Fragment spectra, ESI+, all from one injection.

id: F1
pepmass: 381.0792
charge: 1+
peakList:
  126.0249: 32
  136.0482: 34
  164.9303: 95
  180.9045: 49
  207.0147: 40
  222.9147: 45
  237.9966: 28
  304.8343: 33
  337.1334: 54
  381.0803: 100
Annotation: Likely inorganic or metal-containing ion. Eluted at 20 s.

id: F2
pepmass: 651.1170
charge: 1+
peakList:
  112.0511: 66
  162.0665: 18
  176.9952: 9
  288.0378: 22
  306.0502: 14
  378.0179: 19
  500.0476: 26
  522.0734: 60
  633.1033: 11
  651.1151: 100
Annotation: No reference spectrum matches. No confident formula. Small ions: 112.0511 C4H6N3O+. Eluted at 24 s.

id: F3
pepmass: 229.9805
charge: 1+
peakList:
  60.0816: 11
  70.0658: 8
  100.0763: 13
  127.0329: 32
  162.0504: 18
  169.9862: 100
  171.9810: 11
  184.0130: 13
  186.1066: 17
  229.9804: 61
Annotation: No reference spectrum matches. No confident formula. Eluted at 19 s.

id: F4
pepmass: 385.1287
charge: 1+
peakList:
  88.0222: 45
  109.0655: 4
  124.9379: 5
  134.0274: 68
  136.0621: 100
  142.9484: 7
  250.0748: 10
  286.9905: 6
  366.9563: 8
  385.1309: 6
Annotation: Likely S-adenosylhomocysteine, Nc1ncnc2c1ncn2C1OC(CSCCC(N)C(=O)O)C(O)C1O (C14H20N6O5S, [M+H]+). Likely class: 5'-deoxyribonucleosides. Eluted at 24 s.
Peaks:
88.0222 C3H6NS+
134.0274 C4H8NO2S+ (piece *SCCC(N)C(=O)O)
385.1309 C14H21N6O5S+ precursor
Ranked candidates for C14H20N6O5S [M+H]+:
S-adenosylhomocysteine, Nc1ncnc2c1ncn2C1OC(CSCCC(N)C(=O)O)C(O)C1O, p=0.89
none of these, p=0.11

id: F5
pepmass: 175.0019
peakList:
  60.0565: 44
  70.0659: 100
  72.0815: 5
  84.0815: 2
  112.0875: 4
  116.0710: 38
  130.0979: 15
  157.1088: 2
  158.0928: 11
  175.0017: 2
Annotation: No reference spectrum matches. No confident formula. Eluted at 19 s.

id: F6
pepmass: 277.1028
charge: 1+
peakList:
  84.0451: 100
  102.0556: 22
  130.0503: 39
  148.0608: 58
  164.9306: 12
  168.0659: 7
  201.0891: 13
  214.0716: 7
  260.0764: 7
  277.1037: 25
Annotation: Likely .gamma.-Glutamyl-L-glutamic Acid, NC(CCC(=O)NC(CCC(=O)O)C(=O)O)C(=O)O (C10H16N2O7, [M+H]+). Likely class: Carboxylic acids and derivatives. Eluted at 24 s.
Peaks:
84.0451 C4H6NO+ (loss of C6H11NO6)
102.0556 C4H8NO2+ (piece *CCC(N)C(=O)O)
130.0503 C5H8NO3+ (piece *C(=O)CCC(N)C(=O)O)
148.0608 C5H10NO4+ (piece *NC(CCC(=O)O)C(=O)O)
168.0659 C8H10NO3+ (loss of C2H7NO4)
214.0716 C9H12NO5+ (loss of CH5NO2)
277.1037 C10H17N2O7+ precursor
Ranked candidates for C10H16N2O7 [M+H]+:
.gamma.-Glutamyl-L-glutamic Acid, NC(CCC(=O)NC(CCC(=O)O)C(=O)O)C(=O)O, p=0.81
Glu-glu, NC(CCC(=O)O)C(=O)NC(CCC(=O)O)C(=O)O, p=0.05
none of these, p=0.14

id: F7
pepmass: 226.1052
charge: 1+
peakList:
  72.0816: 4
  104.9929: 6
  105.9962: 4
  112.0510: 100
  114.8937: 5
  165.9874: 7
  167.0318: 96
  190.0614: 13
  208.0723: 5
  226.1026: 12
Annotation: Likely Acetylcarnitine, CC(=O)OC(CC(=O)O)C[N+](C)(C)C (C9H17NO4, [M+Na]+). A better scan would help confirm this. Eluted at 17 s.
Peaks:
72.0816 C4H10N+ (loss of C5H7NaO4)
167.0318 C6H8NaO4+ (loss of C3H9N)
Ranked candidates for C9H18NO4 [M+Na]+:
Acetylcarnitine, CC(=O)OC(CC(=O)O)C[N+](C)(C)C, p=0.73
none of these, p=0.27

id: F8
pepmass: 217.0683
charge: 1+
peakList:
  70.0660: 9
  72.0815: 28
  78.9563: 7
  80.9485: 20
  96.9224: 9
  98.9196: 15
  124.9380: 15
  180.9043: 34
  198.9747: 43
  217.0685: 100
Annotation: Likely inorganic or metal-containing ion. A better scan would help confirm this. Eluted at 20 s.

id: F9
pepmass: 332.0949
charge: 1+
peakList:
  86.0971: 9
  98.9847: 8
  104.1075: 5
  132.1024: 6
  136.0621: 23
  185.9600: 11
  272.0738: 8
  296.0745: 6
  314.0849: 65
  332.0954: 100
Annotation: Tentatively N-acetylneuraminate, CC(=O)NC1C(O)CC(O)(C(=O)O)OC1C(O)C(O)CO (C11H19NO9, [M+Na]+). Likely class: Organooxygen compounds. Eluted at 22 s.
Peaks:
86.0971 C5H12N+
104.1075 C5H14NO+
132.1024 C6H14NO2+ (loss of C5H5NaO7)
136.0621 C4H10NO4+ (loss of C7H9NaO5)
314.0849 C11H17NNaO8+ (loss of H2O)
332.0954 C11H19NNaO9+ precursor
Ranked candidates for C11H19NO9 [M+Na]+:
N-acetylneuraminate, CC(=O)NC1C(O)CC(O)(C(=O)O)OC1C(O)C(O)CO, p=0.60
Aceneuramic acid, CC(=O)NC(C(O)CC(=O)C(=O)O)C(O)C(O)C(O)CO, p=0.06
CC(=O)NC(O)(CC(=O)C(=O)O)CC(O)C(O)C(O)CO, p=0.04
CC(=O)NC1CC(O)(C(=O)O)OC(C(O)C(O)CO)C1O, p=0.03
none of these, p=0.27

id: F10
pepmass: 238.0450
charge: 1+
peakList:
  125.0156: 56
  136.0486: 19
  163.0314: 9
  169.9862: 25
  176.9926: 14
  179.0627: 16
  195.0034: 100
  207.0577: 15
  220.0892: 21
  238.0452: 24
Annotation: The ion is C5H14NNaO6P+. A better scan would help confirm this. Eluted at 21 s.

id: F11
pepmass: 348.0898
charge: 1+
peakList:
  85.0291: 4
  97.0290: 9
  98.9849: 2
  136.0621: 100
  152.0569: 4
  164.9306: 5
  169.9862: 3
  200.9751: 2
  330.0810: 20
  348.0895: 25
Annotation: Likely N-Glycolylneuraminic acid, O=C(CO)NC1C(O)CC(O)(C(=O)O)OC1C(O)C(O)CO (C11H19NO10, [M+Na]+). Likely class: Organooxygen compounds. Eluted at 23 s.
Peaks:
97.0290 C5H5O2+
136.0621 C4H10NO4+
152.0569 C4H10NO5+ (loss of C7H9NaO5)
330.0810 C11H17NNaO9+ (loss of H2O)
348.0895 C11H19NNaO10+ precursor
Ranked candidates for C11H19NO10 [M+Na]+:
N-Glycolylneuraminic acid, O=C(CO)NC1C(O)CC(O)(C(=O)O)OC1C(O)C(O)CO, p=0.81
none of these, p=0.19

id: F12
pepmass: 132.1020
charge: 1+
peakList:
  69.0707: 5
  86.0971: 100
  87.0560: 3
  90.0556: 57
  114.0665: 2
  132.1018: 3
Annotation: [M+H]+ of C6H13NO2; a weak lead is Leucine, CC(C)CC(N)C(=O)O or something close to it. Likely class: Carboxylic acids and derivatives. Eluted at 21 s.
Peaks:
69.0707 C5H9+ (loss of CH5NO2)
86.0971 C5H12N+ (loss of CH2O2)
90.0556 C3H8NO2+ (loss of C3H6)
132.1018 C6H14NO2+ precursor
Ranked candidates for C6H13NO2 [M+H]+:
Leucine, CC(C)CC(N)C(=O)O, p=0.55
Isoleucine, CCC(C)C(N)C(=O)O, p=0.06
none of these, p=0.39

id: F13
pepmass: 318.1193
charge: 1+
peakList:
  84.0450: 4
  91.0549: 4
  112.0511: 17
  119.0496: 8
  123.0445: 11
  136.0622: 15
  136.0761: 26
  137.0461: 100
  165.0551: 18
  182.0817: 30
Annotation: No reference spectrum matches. Formula candidates: C14H16N5O4+ (91% of fragment height). Small ions: 112.0511 C4H6N3O+. Eluted at 25 s.

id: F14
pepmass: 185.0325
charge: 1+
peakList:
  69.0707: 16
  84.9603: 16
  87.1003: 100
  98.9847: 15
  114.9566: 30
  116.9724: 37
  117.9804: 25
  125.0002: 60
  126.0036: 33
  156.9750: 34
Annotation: Ion formula probably C5H10KN2O3+. This ion alone may not settle the call. Eluted at 23 s.

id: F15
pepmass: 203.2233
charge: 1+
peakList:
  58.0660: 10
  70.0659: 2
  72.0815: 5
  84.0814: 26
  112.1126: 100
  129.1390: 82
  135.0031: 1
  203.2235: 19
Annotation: The ion is C10H27N4+. Likely class: Organonitrogen compounds. Eluted at 18 s.
Peaks:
58.0660 C3H8N+ (loss of C7H19N3)
72.0815 C4H10N+ (loss of C6H17N3)
84.0814 C5H10N+ (loss of C5H17N3)
129.1390 C7H17N2+ (loss of C3H10N2)
203.2235 C10H27N4+ precursor

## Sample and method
Source: Mus musculus
Mass spectrometer: Q Exactive Plus
Preparation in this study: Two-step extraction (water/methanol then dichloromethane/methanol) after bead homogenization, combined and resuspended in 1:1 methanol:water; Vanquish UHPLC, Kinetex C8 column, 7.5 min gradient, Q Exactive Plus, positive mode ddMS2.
Latitude and longitude as deposited: 35.19 N, 97.44 W
Material: lung tissue
Extract: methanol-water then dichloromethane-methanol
Health: influenza
Treatment: influenza A virus infection
Method: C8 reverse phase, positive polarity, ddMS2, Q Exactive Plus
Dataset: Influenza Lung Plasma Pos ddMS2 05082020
